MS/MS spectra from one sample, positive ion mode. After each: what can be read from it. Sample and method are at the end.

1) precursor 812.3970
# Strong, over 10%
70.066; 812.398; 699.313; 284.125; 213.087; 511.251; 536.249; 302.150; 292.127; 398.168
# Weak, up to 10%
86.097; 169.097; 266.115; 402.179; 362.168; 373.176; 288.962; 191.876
Tentatively CCC(C)C(NC(=O)C1CCCN1C(=O)CNC(=O)C1CCCN1C(=O)C(Cc1ccccc1)NC(=O)C1CCCN1C(=O)C(N)Cc1ccc(O)cc1)C(=O)O or a related isomer (C41H55N7O9, [M+Na]+). This scan alone may not settle the call. (p = 0.58). Retention 9.7 min.
Structure candidates for C41H55N7O9 [M+Na]+, most likely first: 0.58 CCC(C)C(NC(=O)C1CCCN1C(=O)CNC(=O)C1CCCN1C(=O)C(Cc1ccccc1)NC(=O)C1CCCN1C(=O)C(N)Cc1ccc(O)cc1)C(=O)O; 0.03 CC(C)CC(NC(=O)C1CCCN1C(=O)CNC(=O)C1CCCN1C(=O)C(Cc1ccccc1)NC(=O)C1CCCN1C(=O)C(N)Cc1ccc(O)cc1)C(=O)O (in silico); 0.39 not listed
Assigned peaks: 812.398 = precursor; 699.313 = C35H44N6NaO8+; 362.168 = C13H24N5O7+; 302.150 = C16H20N3O3+; 266.115 = C12H16N3O4+; 169.097 = C8H13N2O2+; 86.097 = C5H12N+; 70.066 = C4H8N+

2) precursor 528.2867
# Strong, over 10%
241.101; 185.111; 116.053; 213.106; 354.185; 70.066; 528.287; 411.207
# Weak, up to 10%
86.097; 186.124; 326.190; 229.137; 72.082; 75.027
Small ions: 86.097 C5H12N+. Retention 9.7 min.

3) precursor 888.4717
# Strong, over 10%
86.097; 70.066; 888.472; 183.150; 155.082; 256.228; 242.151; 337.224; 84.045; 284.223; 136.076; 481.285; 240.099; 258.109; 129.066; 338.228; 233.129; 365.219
Small ions: 155.082 C7H11N2O2+, 136.076 C8H10NO+, 129.066 C5H9N2O2+, 86.097 C5H12N+, 84.045 C4H6NO+. Retention 9.8 min.

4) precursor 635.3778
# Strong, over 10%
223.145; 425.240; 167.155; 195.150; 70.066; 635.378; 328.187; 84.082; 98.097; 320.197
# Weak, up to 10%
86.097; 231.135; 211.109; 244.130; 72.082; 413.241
C31H51N6O8+; most likely C31H50N6O8 as [M+H]+. No structure assigned. (p = 0.83). Retention 9.8 min.
Assigned peaks: 635.378 = precursor; 425.240 = C20H33N4O6+; 413.241 = C19H33N4O6+; 328.187 = C15H26N3O5+; 320.197 = C17H26N3O3+; 244.130 = C10H18N3O4+; 231.135 = C10H19N2O4+; 223.145 = C12H19N2O2+; 211.109 = C10H15N2O3+; 195.150 = C11H19N2O+; 167.155 = C10H19N2+; 98.097 = C6H12N+; 86.097 = C5H12N+; 84.082 = C5H10N+; 72.082 = C4H10N+; 70.066 = C4H8N+

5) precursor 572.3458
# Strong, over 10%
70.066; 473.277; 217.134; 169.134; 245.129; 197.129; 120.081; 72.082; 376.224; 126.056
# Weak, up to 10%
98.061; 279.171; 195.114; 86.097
Tentatively CC(C)CC(NC(=O)C(Cc1ccccc1)NC(=O)C1CCCN1C(=O)C1CCCN1C(=O)C(N)C(C)C)C(=O)O or a related isomer (C30H45N5O6, [M+H]+). Likely class: Polypeptides. (p = 0.52). Retention 9.8 min.
Structure candidates for C30H45N5O6 [M+H]+, most likely first: 0.52 CC(C)CC(NC(=O)C(Cc1ccccc1)NC(=O)C1CCCN1C(=O)C1CCCN1C(=O)C(N)C(C)C)C(=O)O; 0.48 not listed
Assigned peaks: 473.277 = C25H37N4O5+; 376.224 = C20H30N3O4+; 279.171 = C15H23N2O3+; 245.129 = C14H17N2O2+; 217.134 = C13H17N2O+; 197.129 = C10H17N2O2+; 195.114 = C10H15N2O2+; 169.134 = C9H17N2O+; 126.056 = C6H8NO2+; 120.081 = C8H10N+; 98.061 = C5H8NO+; 86.097 = C5H12N+; 72.082 = C4H10N+; 70.066 = C4H8N+

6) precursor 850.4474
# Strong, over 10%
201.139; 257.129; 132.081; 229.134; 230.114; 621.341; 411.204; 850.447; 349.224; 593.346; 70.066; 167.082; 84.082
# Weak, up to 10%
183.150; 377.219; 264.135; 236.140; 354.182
Tentative composition C42H60N9O10+. (p = 0.59). Retention 9.8 min.
Assigned peaks: 850.447 = precursor; 354.182 = C20H24N3O3+; 264.135 = C13H18N3O3+; 257.129 = C15H17N2O2+; 236.140 = C12H18N3O2+; 230.114 = C9H16N3O4+; 229.134 = C14H17N2O+; 201.139 = C13H17N2+; 183.150 = C10H19N2O+; 167.082 = C8H11N2O2+; 132.081 = C9H10N+; 84.082 = C5H10N+; 70.066 = C4H8N+

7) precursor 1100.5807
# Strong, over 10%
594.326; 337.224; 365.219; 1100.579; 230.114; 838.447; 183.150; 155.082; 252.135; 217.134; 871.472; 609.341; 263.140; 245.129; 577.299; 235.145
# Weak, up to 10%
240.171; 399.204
Ion formula C55H78N11O13+; adduct and structure open. Likely class: Carboxylic acids and derivatives. (p = 0.98). Retention 9.8 min.
Assigned peaks: 1100.579 = precursor; 399.204 = C21H27N4O4+; 263.140 = C14H19N2O3+; 252.135 = C12H18N3O3+; 245.129 = C14H17N2O2+; 240.171 = C12H22N3O2+; 235.145 = C13H19N2O2+; 230.114 = C9H16N3O4+; 217.134 = C13H17N2O+; 183.150 = C10H19N2O+; 155.082 = C7H11N2O2+

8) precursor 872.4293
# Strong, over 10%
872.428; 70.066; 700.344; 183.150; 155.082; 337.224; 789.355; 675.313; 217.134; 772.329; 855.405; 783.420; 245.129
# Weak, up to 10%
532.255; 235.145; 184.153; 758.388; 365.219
Mass differences fit NH3 to 855.405. Small ions: 155.082 C7H11N2O2+. Retention 9.8 min.

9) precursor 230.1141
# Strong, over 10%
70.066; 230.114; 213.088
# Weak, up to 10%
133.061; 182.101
Tentatively prolylasparagine, NC(=O)CC(NC(=O)C1CCCN1)C(=O)O or a related isomer (C9H15N3O4, [M+H]+). (p = 0.69). Retention 9.8 min.
Structure candidates for C9H15N3O4 [M+H]+, most likely first: 0.69 prolylasparagine, NC(=O)CC(NC(=O)C1CCCN1)C(=O)O; 0.31 not listed
Assigned peaks: 230.114 = precursor; 213.088 = C9H13N2O4+; 133.061 = C4H9N2O3+; 70.066 = C4H8N+

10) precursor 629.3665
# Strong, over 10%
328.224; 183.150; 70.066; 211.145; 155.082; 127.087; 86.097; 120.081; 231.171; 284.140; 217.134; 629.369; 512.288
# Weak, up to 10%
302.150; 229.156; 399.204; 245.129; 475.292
Tentatively CCC(C)C(NC(=O)C1CCCN1C(=O)C(Cc1ccccc1)NC(=O)C1CCCN1C(=O)CN)C(=O)NC(C(=O)O)C(C)C or a related isomer (C32H48N6O7, [M+H]+). Likely class: Polypeptides. (p = 0.52). Retention 9.8 min.
Structure candidates for C32H48N6O7 [M+H]+, most likely first: 0.42 CCC(C)C(NC(=O)C1CCCN1C(=O)C(Cc1ccccc1)NC(=O)C1CCCN1C(=O)CN)C(=O)NC(C(=O)O)C(C)C; 0.07 CC(C)CC(NC(=O)C1CCCN1C(=O)C(Cc1ccccc1)NC(=O)C1CCCN1C(=O)CN)C(=O)NC(C(=O)O)C(C)C (in silico); 0.51 not listed
Assigned peaks: 629.369 = precursor; 512.288 = C27H38N5O5+; 399.204 = C21H27N4O4+; 328.224 = C16H30N3O4+; 284.140 = C16H18N3O2+; 245.129 = C14H17N2O2+; 231.171 = C11H23N2O3+; 229.156 = C11H21N2O3+; 217.134 = C13H17N2O+; 211.145 = C11H19N2O2+; 183.150 = C10H19N2O+; 155.082 = C7H11N2O2+; 127.087 = C6H11N2O+; 120.081 = C8H10N+; 86.097 = C5H12N+; 70.066 = C4H8N+

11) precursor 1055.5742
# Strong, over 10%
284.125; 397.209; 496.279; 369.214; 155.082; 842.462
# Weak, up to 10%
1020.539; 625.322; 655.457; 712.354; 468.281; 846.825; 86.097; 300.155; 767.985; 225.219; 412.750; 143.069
Small ions: 155.082 C7H11N2O2+, 86.097 C5H12N+. Retention 9.9 min.

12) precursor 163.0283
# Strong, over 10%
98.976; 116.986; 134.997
Likely inorganic or metal-containing ion. (p = 0.80). Retention 9.9 min.

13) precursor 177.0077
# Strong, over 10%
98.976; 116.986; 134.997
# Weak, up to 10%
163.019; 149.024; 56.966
Reads as calcium adduct ion (CaC4H9O5+). (p = 0.91). Retention 9.9 min.

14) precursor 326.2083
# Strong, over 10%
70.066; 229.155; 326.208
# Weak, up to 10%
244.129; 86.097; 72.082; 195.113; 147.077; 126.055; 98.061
Tentatively Pro-Pro-Ile, CCC(C)C(NC(=O)C1CCCN1C(=O)C1CCCN1)C(=O)O or a related isomer (C16H27N3O4, [M+H]+). Likely class: Polypeptides. (p = 0.52). Retention 9.9 min.
Structure candidates for C16H27N3O4 [M+H]+, most likely first: 0.05 Pro-Pro-Ile, CCC(C)C(NC(=O)C1CCCN1C(=O)C1CCCN1)C(=O)O; 0.05 Pro-Pro-Leu, CC(C)CC(NC(=O)C1CCCN1C(=O)C1CCCN1)C(=O)O; 0.90 not listed
Assigned peaks: 326.208 = precursor; 244.129 = C10H18N3O4+; 229.155 = C11H21N2O3+; 195.113 = C10H15N2O2+; 147.077 = C5H11N2O3+; 126.055 = C6H8NO2+; 98.061 = C5H8NO+; 86.097 = C5H12N+; 72.082 = C4H10N+; 70.066 = C4H8N+

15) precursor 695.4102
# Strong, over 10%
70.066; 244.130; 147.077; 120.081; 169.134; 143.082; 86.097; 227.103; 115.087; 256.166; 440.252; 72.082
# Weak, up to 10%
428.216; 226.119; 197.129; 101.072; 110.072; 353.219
C32H55N8O9+; most likely C32H54N8O9 as [M+H]+. No structure assigned. (p = 0.71). Retention 9.9 min.
Assigned peaks: 440.252 = C20H34N5O6+; 428.216 = C18H30N5O7+; 256.166 = C12H22N3O3+; 244.130 = C10H18N3O4+; 227.103 = C10H15N2O4+; 226.119 = C10H16N3O3+; 197.129 = C10H17N2O2+; 169.134 = C9H17N2O+; 147.077 = C5H11N2O3+; 143.082 = C6H11N2O2+; 120.081 = C8H10N+; 115.087 = C5H11N2O+; 110.072 = C5H8N3+; 101.072 = C4H9N2O+; 86.097 = C5H12N+; 72.082 = C4H10N+; 70.066 = C4H8N+

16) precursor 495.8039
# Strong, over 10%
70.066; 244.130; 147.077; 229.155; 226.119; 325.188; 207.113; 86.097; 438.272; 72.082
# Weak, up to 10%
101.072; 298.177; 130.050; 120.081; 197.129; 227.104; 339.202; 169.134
Small ions: 147.077 C5H11N2O3+, 130.050 C5H8NO3+, 120.081 C8H10N+, 101.072 C4H9N2O+, 86.097 C5H12N+. Retention 9.9 min.

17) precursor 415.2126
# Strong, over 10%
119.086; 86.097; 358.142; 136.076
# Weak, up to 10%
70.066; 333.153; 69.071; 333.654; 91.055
Small ions: 136.076 C8H10NO+, 119.086 C9H11+, 86.097 C5H12N+. Retention 9.9 min.

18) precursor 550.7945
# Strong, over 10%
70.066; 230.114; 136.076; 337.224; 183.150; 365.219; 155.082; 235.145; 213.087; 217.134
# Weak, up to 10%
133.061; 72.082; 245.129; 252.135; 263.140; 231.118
Small ions: 155.082 C7H11N2O2+, 136.076 C8H10NO+. Retention 9.9 min.

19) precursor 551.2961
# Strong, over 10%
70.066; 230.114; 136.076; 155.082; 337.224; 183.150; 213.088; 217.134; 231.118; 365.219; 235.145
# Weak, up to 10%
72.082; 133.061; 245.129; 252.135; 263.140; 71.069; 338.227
Small ions: 155.082 C7H11N2O2+, 136.076 C8H10NO+. Retention 9.9 min.

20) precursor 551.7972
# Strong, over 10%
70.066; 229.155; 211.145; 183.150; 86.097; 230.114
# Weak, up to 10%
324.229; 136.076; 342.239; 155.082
Small ions: 136.076 C8H10NO+, 86.097 C5H12N+. Retention 10.0 min.

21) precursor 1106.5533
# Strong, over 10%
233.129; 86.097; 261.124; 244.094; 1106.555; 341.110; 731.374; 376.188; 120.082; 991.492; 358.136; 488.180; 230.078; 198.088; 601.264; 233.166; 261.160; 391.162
Small ions: 120.082 C8H10N+, 86.097 C5H12N+. Retention 10.0 min.

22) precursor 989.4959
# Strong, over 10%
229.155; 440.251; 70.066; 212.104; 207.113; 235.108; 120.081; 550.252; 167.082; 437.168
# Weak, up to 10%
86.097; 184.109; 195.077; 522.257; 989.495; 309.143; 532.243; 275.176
Tentative composition C45H69N10O15+. (p = 0.81). Retention 10.0 min.
Assigned peaks: 989.495 = precursor; 309.143 = C11H17N8O3+; 275.176 = C16H23N2O2+; 235.108 = C12H15N2O3+; 229.155 = C11H21N2O3+; 212.104 = C9H14N3O3+; 207.113 = C11H15N2O2+; 195.077 = C9H11N2O3+; 184.109 = C8H14N3O2+; 167.082 = C8H11N2O2+; 120.081 = C8H10N+; 86.097 = C5H12N+; 70.066 = C4H8N+

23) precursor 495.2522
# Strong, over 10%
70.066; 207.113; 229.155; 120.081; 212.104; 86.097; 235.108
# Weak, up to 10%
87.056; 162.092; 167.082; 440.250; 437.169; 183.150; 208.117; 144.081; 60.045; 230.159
Small ions: 167.082 C8H11N2O2+, 120.081 C8H10N+, 87.056 C3H7N2O+, 86.097 C5H12N+. Retention 10.0 min.

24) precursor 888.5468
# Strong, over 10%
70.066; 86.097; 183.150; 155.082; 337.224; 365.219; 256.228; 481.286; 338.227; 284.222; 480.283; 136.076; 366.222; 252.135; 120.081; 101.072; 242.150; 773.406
Small ions: 155.082 C7H11N2O2+, 136.076 C8H10NO+, 120.081 C8H10N+, 101.072 C4H9N2O+, 86.097 C5H12N+. Retention 10.0 min.

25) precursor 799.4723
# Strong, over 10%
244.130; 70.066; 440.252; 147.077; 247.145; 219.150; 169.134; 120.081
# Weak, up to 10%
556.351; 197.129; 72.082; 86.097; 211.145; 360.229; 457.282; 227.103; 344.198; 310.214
Tentative composition C40H63N8O9+. This scan alone may not settle the call. (p = 0.68). Retention 10.1 min.
Assigned peaks: 440.252 = C20H34N5O6+; 360.229 = C20H30N3O3+; 344.198 = C19H26N3O3+; 310.214 = C16H28N3O3+; 247.145 = C14H19N2O2+; 244.130 = C10H18N3O4+; 227.103 = C10H15N2O4+; 219.150 = C13H19N2O+; 211.145 = C11H19N2O2+; 197.129 = C10H17N2O2+; 169.134 = C9H17N2O+; 147.077 = C5H11N2O3+; 120.081 = C8H10N+; 86.097 = C5H12N+; 72.082 = C4H10N+; 70.066 = C4H8N+

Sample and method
Organism: Yokenella regensburgei
Mass spectrometer: Q Exactive
Preparation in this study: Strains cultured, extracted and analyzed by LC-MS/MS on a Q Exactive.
Sample: strain: BAC068
Study: Tiny Earth JGI strains Batch 1
